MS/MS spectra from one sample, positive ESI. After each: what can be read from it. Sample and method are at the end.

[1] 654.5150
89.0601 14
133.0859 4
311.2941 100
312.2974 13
Small ions: 89.0601 C4H9O2+. Elutes at 498 s.

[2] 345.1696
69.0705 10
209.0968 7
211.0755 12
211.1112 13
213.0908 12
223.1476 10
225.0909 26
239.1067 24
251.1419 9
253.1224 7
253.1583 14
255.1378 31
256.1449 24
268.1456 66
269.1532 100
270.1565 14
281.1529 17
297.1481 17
Unassigned. Elutes at 503 s.

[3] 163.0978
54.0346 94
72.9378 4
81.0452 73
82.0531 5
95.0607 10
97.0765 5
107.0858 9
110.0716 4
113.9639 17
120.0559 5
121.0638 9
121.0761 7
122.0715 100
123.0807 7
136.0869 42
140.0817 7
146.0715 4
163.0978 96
Small ions: 136.0869 C7H10N3+, 123.0807 C8H11O+, 122.0715 C6H8N3+, 121.0761 C7H9N2+, 107.0858 C8H11+, 95.0607 C5H7N2+, 81.0452 C4H5N2+. Elutes at 505 s.

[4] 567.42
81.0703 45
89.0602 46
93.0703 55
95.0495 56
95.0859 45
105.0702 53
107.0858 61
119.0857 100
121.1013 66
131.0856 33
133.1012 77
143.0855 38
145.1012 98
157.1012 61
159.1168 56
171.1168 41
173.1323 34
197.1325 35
Small ions: 173.1323 C13H17+, 171.1168 C13H15+, 159.1168 C12H15+, 157.1012 C12H13+, 145.1012 C11H13+, 143.0855 C11H11+, 131.0856 C10H11+, 119.0857 C9H11+, 107.0858 C8H11+, 105.0702 C8H9+, 95.0859 C7H11+, 95.0495 C6H7O+, 93.0703 C7H9+, 89.0602 C4H9O2+, 81.0703 C6H9+. Commonly read as 89.0602 (polyethylene glycol unit), though other structures fit. Elutes at 496 s.

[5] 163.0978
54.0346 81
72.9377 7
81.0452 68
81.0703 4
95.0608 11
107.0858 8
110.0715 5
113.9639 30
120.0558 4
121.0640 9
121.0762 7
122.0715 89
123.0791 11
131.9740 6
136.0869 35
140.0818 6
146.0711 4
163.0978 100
Small ions: 146.0711 C8H8N3+, 136.0869 C7H10N3+, 122.0715 C6H8N3+, 121.0762 C7H9N2+, 110.0715 C5H8N3+, 107.0858 C8H11+, 95.0608 C5H7N2+, 81.0452 C4H5N2+. Elutes at 499 s.

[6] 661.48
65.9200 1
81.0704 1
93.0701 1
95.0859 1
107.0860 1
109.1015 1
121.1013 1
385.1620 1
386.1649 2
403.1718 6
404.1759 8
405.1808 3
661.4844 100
Small ions: 109.1015 C8H13+, 107.0860 C8H11+, 95.0859 C7H11+, 93.0701 C7H9+, 81.0704 C6H9+. Elutes at 502 s.

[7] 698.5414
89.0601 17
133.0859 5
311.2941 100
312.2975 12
Small ions: 89.0601 C4H9O2+. Commonly read as 89.0601 (polyethylene glycol unit), though other structures fit. Elutes at 497 s.

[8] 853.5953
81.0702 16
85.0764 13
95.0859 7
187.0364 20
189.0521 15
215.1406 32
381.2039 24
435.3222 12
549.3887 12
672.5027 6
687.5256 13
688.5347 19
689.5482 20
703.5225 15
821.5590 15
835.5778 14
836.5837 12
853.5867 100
Small ions: 95.0859 C7H11+, 85.0764 C4H9N2+, 81.0702 C6H9+. Elutes at 505 s.

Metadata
Sample origin: Euphorbiaceae
Instrument: Q-Exactive Plus
Preparation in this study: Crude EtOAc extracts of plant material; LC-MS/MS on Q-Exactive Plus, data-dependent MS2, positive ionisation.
Extract: ethyl acetate
Setting: New Caledonia
Material: plant crude extract
Method: Q-Exactive Plus, ddMS2, positive mode
Study: New Caledonian Euphorbiaceae part2
Accession: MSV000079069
